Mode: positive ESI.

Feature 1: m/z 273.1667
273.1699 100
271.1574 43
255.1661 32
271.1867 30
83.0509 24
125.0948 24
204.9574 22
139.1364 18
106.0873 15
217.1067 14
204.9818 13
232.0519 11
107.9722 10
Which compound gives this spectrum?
Small ions: 106.0873 C4H12NO2+, 83.0509 C5H7O+. No formula scored well. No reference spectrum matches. Retention time: 590 s.

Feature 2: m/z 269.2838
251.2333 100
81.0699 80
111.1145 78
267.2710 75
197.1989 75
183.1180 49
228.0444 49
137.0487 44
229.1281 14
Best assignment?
Ion formula probably C18H37O+. Retention time: 442 s.

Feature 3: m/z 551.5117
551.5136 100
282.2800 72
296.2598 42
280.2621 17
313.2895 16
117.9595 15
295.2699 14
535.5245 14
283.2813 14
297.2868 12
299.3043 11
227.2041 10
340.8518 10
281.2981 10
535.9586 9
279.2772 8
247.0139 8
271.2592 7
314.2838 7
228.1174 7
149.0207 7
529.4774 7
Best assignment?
Formula candidates: C34H67N2O3+ (score 0.10, explains 59%). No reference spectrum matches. Retention time: 518 s.

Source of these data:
Acquired on: maXis
Run type: blank
Method: C18 reverse phase, ESI positive, maXis
Data set: Shiseido skin samples
Tags: skin, beauty products
MassIVE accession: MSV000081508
